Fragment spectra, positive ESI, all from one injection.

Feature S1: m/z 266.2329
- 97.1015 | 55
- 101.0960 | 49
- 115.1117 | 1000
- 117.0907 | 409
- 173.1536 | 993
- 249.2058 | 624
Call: [M+NH4]+ of C13H28O4, probably Tri(propylene glycol) butyl ether, CCCCOCC(C)OCC(C)OCC(C)O. Class: Organooxygen compounds. Confidence 0.71. Observed at 230 s.
Fragment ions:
- 249.2058 C13H29O4+
- 173.1536 C10H21O2+
- 117.0907 C6H13O2+
- 115.1117 C7H15O+
- 101.0960 C6H13O+
- 97.1015 C7H13+
Structure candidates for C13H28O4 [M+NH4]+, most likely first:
- Tri(propylene glycol) butyl ether, CCCCOCC(C)OCC(C)OCC(C)O: 0.71
- 3-[3-(3-butoxypropoxy)propoxy]propan-1-ol, CCCCOCCCOCCCOCCCO: 0.08
- other: 0.21

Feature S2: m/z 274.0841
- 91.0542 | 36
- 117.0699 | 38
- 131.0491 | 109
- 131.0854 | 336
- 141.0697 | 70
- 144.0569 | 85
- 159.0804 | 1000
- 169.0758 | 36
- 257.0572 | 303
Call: Ion formula probably C11H17NO5P+. Confidence 0.63. Observed at 212 s.
Fragment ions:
- 257.0572 C11H14O5P+
- 141.0697 C11H9+
- 131.0854 C10H11+
- 131.0491 C9H7O+

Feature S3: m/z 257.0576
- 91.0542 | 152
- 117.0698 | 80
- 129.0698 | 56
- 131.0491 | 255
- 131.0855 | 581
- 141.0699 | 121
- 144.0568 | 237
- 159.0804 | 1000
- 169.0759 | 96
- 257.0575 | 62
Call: Ion formula probably C11H14O5P+. Confidence 0.61. Observed at 212 s.
Fragment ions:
- 257.0575 C11H14O5P+ (precursor)
- 159.0804 C11H11O+
- 144.0568 C10H8O+•
- 141.0699 C11H9+
- 131.0855 C10H11+
- 131.0491 C9H7O+
- 129.0698 C10H9+
- 117.0698 C9H9+
- 91.0542 C7H7+

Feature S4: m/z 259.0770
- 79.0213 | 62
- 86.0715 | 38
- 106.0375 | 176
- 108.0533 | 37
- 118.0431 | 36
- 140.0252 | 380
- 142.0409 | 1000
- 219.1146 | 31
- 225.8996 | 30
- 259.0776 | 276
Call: Tentatively guanidinoethyl disulfide, NC(N)=NCCSSCCN=C(N)N or a related isomer (C6H16N6S2, [M+Na]+). Another ion of the same compound would help confirm this. Confidence 0.61. Observed at 29 s.
Fragment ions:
- 259.0776 C6H16N6NaS2+ (precursor)
- 142.0409 C3H9N3NaS+
- 140.0252 C3H7N3NaS+
- 106.0375 C3H5N3Na+

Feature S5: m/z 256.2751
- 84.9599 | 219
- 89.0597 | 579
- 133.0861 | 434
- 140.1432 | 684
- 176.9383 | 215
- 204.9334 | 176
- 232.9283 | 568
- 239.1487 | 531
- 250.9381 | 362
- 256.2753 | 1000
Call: Low-mass fragments fit 140.1432 C9H18N+. Observed at 78 s.

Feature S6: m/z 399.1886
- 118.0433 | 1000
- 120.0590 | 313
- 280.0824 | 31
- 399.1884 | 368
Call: Ranked ion formulas (unconfirmed): C18H31N4O2S2+ (score 0.18, explains 100%). Observed at 219 s.

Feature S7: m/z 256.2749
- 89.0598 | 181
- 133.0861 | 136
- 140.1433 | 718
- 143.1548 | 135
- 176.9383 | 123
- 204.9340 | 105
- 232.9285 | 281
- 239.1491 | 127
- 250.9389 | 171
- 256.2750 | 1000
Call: Low-mass fragments fit 143.1548 C8H19N2+, 140.1433 C9H18N+. Observed at 121 s.

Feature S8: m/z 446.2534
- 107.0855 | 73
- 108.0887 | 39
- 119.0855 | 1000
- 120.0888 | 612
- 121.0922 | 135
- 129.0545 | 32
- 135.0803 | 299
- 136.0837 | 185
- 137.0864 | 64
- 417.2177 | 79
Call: Likely formula C25H32O6 ([M+NH4]+, ion C25H36NO6+). A better scan would help confirm this. Confidence 0.76. Observed at 266 s.
Fragment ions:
- 135.0803 C9H11O+
- 119.0855 C9H11+
- 107.0855 C8H11+
Structure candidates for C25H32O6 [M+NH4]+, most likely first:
- Cc1ccc(C2OC(C(O)CO)C3OC(c4ccc(C)c(C)c4)OC(C)C3O2)cc1C: 0.11
- Cc1ccc(C2OC3COC(c4ccc(C(C)C)cc4)OC3C(C(O)CO)O2)cc1C: 0.07
- Cc1ccc(C2OCC3OC(c4ccc(C(C)C)cc4)OC(C(O)CO)C3O2)cc1C: 0.04
- other: 0.78

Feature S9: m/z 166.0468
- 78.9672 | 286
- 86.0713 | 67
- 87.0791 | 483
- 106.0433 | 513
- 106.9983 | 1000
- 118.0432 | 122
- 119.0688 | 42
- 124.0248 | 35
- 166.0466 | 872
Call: Tentatively 2-[2-(methyldisulfanyl)ethyl]guanidine, CSSCCN=C(N)N (C4H11N3S2, [M+H]+). Class: Organic disulfides. Confidence 0.67. Observed at 61 s.
Fragment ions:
- 166.0466 C4H12N3S2+ (precursor)
- 118.0432 C3H8N3S+
- 106.9983 C3H7S2+
- 86.0713 C3H8N3+
- 78.9672 CH3S2+
Structure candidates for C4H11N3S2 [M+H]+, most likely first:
- 2-[2-(methyldisulfanyl)ethyl]guanidine, CSSCCN=C(N)N: 0.67
- other: 0.33

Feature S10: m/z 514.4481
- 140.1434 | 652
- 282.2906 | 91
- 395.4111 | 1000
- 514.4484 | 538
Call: Ranked ion formulas (unconfirmed): C30H60NO5+ (score 0.77, explains 71%). Low-mass fragments fit 140.1434 C9H18N+. Observed at 142 s.

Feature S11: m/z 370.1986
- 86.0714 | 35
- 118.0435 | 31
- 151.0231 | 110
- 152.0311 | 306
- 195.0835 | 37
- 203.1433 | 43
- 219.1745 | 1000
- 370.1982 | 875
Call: Ion formula probably C20H29NNaO4+. Confidence 0.69. Observed at 251 s.
Fragment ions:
- 370.1982 C20H29NNaO4+ (precursor)
- 219.1745 C15H23O+
- 203.1433 C14H19O+
- 152.0311 C5H7NNaO3+

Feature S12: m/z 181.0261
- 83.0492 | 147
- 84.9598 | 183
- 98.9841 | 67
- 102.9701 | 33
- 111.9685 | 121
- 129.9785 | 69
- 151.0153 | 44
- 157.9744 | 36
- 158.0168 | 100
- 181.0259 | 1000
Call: Reads as inorganic or metal-containing ion. Confidence 0.65. Observed at 24 s.

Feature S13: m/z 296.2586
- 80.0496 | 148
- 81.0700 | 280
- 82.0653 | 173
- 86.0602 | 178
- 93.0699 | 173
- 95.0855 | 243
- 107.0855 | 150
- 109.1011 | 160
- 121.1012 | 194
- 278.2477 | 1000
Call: Tentatively the lipid SPB 18:3;O2 (C18H33NO2, [M+H]+). Confidence 0.63. Observed at 259 s.
Fragment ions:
- 278.2477 C18H32NO+
- 121.1012 C9H13+
- 109.1011 C8H13+
- 107.0855 C8H11+
- 95.0855 C7H11+
- 93.0699 C7H9+
- 86.0602 C4H8NO+
- 82.0653 C5H8N+
- 81.0700 C6H9+
- 80.0496 C5H6N+

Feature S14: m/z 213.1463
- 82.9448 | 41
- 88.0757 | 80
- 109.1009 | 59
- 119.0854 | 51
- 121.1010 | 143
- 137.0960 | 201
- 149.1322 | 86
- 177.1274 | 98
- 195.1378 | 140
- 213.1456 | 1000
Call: Low-mass fragments fit 149.1322 C11H17+, 109.1009 C8H13+. Observed at 205 s.

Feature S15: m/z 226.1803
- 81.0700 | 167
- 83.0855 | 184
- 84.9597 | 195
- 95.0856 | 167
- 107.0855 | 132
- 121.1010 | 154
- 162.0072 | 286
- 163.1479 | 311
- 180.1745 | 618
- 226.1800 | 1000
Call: Ion formula probably C13H24NO2+. Confidence 0.80. Observed at 215 s.
Fragment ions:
- 226.1800 C13H24NO2+ (precursor)
- 180.1745 C12H22N+
- 163.1479 C12H19+
- 121.1010 C9H13+
- 107.0855 C8H11+
- 95.0856 C7H11+
- 83.0855 C6H11+
- 81.0700 C6H9+

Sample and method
Organism: Tunicata
Mass spectrometer: Q Exactive
Preparation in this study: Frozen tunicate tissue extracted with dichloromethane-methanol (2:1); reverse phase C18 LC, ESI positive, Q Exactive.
Material: tunicate tissue
Extract: dichloromethane-methanol (2:1)
Strain: Didemnum sp - Orange
Method: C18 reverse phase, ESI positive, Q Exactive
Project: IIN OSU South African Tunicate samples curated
